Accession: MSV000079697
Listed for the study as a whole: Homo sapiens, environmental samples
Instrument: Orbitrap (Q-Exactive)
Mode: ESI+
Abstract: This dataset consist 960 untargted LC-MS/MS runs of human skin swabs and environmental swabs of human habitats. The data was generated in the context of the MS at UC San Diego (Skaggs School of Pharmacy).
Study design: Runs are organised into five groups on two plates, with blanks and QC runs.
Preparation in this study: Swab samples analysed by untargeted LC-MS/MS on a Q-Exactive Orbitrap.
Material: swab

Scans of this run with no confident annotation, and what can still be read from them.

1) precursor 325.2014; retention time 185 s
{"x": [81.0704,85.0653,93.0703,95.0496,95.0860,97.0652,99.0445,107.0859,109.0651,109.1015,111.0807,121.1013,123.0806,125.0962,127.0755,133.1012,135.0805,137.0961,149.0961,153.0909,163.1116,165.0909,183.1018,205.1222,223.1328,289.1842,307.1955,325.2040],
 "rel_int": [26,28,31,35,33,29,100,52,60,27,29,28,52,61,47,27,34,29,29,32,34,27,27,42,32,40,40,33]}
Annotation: C18H29O5+; most likely C18H28O5 as [M+H]+. No structure assigned.
Structure candidates for C18H28O5 [M+H]+, most likely first: 0.09 Hymeglusin, CC(=CC(=O)O)C=C(C)CC(C)CCCCC1OC(=O)C1CO; 0.05 CC12CC3OCCCC3OC1CC1OC3CCCOC3CC1O2; 0.86 not listed

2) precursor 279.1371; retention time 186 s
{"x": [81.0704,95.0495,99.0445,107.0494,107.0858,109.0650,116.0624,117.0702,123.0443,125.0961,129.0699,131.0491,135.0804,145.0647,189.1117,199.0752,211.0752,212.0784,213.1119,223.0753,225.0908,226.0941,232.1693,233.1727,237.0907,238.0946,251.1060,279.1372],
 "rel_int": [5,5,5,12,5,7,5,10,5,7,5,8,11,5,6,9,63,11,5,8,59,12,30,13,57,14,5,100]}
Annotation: Neutral losses: C3H6 to 237.0907, C4H8 to 223.0753, C5H8 to 211.0752. [M+H]+ of C19H18O2; a weak lead is Oc1ccc2cc1Oc1ccc(cc1)CCC=CC=CC2 or something close to it.
Structure candidates for C19H18O2 [M+H]+, most likely first: 0.41 Oc1ccc2cc1Oc1ccc(cc1)CCC=CC=CC2; 0.03 Oc1ccc2cc1-c1cc(ccc1O)CCC=CC=CC2; 0.56 not listed

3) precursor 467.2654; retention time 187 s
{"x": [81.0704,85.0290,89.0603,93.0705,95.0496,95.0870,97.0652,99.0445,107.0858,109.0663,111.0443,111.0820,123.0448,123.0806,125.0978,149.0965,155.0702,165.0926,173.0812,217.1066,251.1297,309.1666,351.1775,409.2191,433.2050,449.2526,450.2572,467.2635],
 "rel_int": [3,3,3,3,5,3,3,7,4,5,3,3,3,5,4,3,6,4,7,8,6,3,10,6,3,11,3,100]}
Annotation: Small ions: 123.0806 C8H11O+, 111.0443 C6H7O2+, 107.0858 C8H11+, 99.0445 C5H7O2+, 97.0652 C6H9O+, 95.0496 C6H7O+, 93.0705 C7H9+, 89.0603 C4H9O2+. Often a marker: 89.0603 (polyethylene glycol unit); isomers are possible.

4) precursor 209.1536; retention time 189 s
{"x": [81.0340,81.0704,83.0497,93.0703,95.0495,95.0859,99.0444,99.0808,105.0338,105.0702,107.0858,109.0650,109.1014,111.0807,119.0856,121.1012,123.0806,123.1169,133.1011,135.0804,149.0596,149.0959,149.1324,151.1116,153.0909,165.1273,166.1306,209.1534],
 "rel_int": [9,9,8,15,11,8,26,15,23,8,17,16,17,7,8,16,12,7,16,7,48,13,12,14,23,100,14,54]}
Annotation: Neutral losses: C4H8 to 153.0909, C2H4O2 to 149.1324. C13H21O2+; most likely C13H20O2 as [M+H]+. No structure assigned.

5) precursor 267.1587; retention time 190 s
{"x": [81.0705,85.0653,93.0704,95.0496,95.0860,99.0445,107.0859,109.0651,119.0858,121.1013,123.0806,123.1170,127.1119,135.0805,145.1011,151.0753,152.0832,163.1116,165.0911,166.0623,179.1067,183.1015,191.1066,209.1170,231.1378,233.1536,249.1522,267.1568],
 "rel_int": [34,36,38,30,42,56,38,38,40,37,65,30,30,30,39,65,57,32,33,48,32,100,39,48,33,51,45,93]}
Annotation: Neutral losses: 2 H2O to 231.1378, C6H10O4 to 121.1013. Small ions: 145.1011 C11H13+, 123.0806 C8H11O+, 119.0858 C9H11+, 109.0651 C7H9O+, 107.0859 C8H11+, 99.0445 C5H7O2+, 95.0860 C7H11+, 93.0704 C7H9+. Candidate ion formulas, none certain: C15H23O4+, score 0.77. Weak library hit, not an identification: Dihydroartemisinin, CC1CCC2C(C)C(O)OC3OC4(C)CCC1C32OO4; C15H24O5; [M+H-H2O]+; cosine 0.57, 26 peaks. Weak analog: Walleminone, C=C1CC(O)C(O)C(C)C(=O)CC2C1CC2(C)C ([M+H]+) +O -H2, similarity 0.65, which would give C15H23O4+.

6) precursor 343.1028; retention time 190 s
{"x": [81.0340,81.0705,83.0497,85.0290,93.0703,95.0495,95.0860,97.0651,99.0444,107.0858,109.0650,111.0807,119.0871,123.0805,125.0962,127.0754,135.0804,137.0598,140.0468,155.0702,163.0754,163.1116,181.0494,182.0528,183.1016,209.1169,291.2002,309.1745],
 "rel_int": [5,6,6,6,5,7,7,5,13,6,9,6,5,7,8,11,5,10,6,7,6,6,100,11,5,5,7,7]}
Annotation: Neutral losses: C6H10O5 to 181.0494. Tentative composition C15H19O9+.

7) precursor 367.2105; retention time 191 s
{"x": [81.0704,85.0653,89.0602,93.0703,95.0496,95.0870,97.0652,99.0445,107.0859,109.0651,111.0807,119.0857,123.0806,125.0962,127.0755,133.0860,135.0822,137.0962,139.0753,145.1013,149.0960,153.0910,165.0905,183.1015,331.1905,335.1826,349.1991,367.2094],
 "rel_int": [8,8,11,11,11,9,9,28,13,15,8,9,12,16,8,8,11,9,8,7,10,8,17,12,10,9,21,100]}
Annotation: Neutral losses: H2O to 349.1991, 2 H2O to 331.1905. Small ions: 125.0962 C8H13O+, 123.0806 C8H11O+, 109.0651 C7H9O+, 107.0859 C8H11+, 99.0445 C5H7O2+, 95.0496 C6H7O+, 93.0703 C7H9+, 89.0602 C4H9O2+. Often a marker: 89.0602 (polyethylene glycol unit); isomers are possible.

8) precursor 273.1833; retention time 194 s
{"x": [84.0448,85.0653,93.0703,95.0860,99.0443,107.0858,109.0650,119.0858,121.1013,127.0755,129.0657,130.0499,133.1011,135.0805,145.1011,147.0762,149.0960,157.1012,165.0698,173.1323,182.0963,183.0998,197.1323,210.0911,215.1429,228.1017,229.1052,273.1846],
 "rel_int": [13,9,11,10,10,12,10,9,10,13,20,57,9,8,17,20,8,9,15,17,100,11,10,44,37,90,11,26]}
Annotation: Small ions: 173.1323 C13H17+, 145.1011 C11H13+, 127.0755 C7H11O2+, 109.0650 C7H9O+, 107.0858 C8H11+, 99.0443 C5H7O2+, 95.0860 C7H11+, 93.0703 C7H9+.
